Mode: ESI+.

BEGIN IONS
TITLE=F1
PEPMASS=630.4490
104.107 6 C5H14NO+
146.979 1
425.409 1
571.375 39 C29H57NaO7P+
630.449 100 precursor
END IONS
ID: Probably PC O-24:0, C32H66NO7P, as [M+Na]+. (p = 0.78). RT = 5.3 min

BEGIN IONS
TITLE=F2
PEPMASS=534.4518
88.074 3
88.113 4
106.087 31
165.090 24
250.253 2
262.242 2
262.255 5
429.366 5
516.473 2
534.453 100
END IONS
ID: Fragments with one fitting formula: 106.087 C4H12NO2+, 88.113 C5H14N+, 88.074 C4H10NO+. No formula scored well. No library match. RT = 5.4 min

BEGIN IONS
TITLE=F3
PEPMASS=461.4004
134.063 2
177.090 26 C11H13O2+
179.104 11
187.146 6
191.141 11
193.125 3
229.163 12
429.372 34 C29H49O2+
443.386 17 C30H51O2+
461.400 100 precursor
END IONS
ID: Ion formula probably C30H53O3+. (p = 0.86). RT = 5.4 min.
Ranked candidates for C30H52O3 [M+H]+: COC1CC=C(C)C2CCC3(C)C(C(C)CCCC(C)C)CCC3C2CC(CCO)C(=O)C1, p=16%; COCc1c(C)c(C)c(O)c2c1OC(C)(CCCC(C)CCCC(C)CCCC(C)C)CC2, p=11%; COC12OC(C)(CCCC(C)CCCC(C)CCCC(C)C)CCC1=C(C)C(=O)C(C)=C2C, p=10%; COC1(OC)CCC2(C)C(C1)C(=O)CC1C2CCC2(C)C(C(C)CCC(C)C(C)C)CCC12, p=8%; other, p=55%

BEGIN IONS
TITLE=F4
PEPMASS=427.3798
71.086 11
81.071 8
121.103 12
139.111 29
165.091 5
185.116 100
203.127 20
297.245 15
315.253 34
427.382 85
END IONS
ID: Formula candidates: C26H51O4+, score 0.81. The first would be C26H50O4 as [M+H]+. If C26H51O4+: main product ions: 315.253 C18H35O4+, 203.127 C10H19O4+, 185.116 C10H17O3+, 165.091 C10H13O2+, 139.111 C9H15O+, 81.071 C6H9+, 71.086 C5H11+. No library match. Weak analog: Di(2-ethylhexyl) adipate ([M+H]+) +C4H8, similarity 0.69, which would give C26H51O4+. RT = 5.5 min

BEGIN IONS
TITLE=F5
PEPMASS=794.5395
184.072 5
529.473 1
611.466 13
653.471 4
712.547 9 C42H75NNaO6+
717.273 2
735.452 26 C39H69NaO9P+
765.007 1
777.553 2
794.535 100 precursor
END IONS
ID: C42H78NNaO9P+; most likely C42H78NO9P as [M+Na]+. No structure assigned. Likely class: Glycerophospholipids. This scan alone may not settle the call. (p = 0.75). RT = 5.6 min

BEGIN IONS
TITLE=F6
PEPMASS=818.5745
184.072 21
518.319 1
635.448 1
635.495 1
759.439 4
759.491 1 C42H73NaO8P+
818.570 100 precursor
END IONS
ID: Ion formula probably C45H82NNaO8P+. (p = 0.61). RT = 6.1 min

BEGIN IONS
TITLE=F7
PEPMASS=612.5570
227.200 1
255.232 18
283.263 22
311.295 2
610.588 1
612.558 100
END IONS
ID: Formula candidates: C37H74NO5+, score 0.78. If C37H74NO5+: peaks explained: 311.295 C20H39O2+, 283.263 C18H35O2+, 255.232 C16H31O2+. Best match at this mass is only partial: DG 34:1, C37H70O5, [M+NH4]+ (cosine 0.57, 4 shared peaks). RT = 6.1 min

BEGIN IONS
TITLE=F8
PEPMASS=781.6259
146.981 11
184.073 100 C5H15NO4P+
185.076 3
576.509 16 C33H71NO4P+
597.487 11
598.491 60 C35H69NO4P+
721.481 8
722.484 82
779.039 4
END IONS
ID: Probably SM 40:4;O2, C45H85N2O6P, as [M+H]+. This scan alone may not settle the call. (p = 0.87). RT = 6.4 min

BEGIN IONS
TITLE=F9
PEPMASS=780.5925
146.981 9
184.073 100 C5H15NO4P+
575.505 18 C37H67O4+
597.486 57
625.524 4
639.531 7
721.481 84
END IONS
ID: Ion formula probably C45H83NO7P+. RT = 6.5 min

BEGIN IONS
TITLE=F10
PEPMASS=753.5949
146.981 1
570.524 20
694.517 31 C38H74NNaO6P+
753.591 100 precursor
END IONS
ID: Probably SM 36:1;O2, C41H83N2O6P, as [M+Na]+. (p = 0.90). RT = 6.6 min

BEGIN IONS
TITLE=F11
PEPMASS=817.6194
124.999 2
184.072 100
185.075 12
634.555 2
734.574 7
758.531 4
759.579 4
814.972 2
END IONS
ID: Ion formula probably C46H87N2NaO6P+. Another ion of the same compound would help confirm this. (p = 0.71). RT = 6.7 min

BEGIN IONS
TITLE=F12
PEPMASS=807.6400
184.072 5
185.076 1
624.503 2
624.569 13
624.611 1 C43H78NO+
748.499 2
748.560 21 C42H80NNaO6P+
749.518 1
805.017 1
807.636 100 precursor
END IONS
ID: Probably SM 40:2;O2, C45H89N2O6P, as [M+Na]+. (p = 0.79). RT = 7.7 min

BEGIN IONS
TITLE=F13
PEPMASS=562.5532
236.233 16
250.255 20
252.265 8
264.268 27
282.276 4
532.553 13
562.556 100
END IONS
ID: Ion formula C37H72NO2+; adduct and structure open. This scan alone may not settle the call. RT = 7.8 min

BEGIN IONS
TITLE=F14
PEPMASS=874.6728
86.097 1 C5H12N+
184.072 15 C5H15NO4P+
815.584 1
844.653 1
874.670 100 precursor
END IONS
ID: C52H93NO7P+; most likely C52H92NO7P as [M+H]+. No structure assigned. Likely class: Glycerophospholipids. (p = 0.84). RT = 7.9 min

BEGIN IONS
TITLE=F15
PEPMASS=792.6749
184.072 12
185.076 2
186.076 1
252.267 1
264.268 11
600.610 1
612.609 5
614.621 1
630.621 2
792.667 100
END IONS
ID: Mass differences fit C6H10O5 to 630.621, C6H12O6 to 612.609. No formula scored well. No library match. RT = 7.9 min

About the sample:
Preparation in this study: Serum lipid extraction.
Method: LC-QTOF positive mode
Run type: pooled QC
Study: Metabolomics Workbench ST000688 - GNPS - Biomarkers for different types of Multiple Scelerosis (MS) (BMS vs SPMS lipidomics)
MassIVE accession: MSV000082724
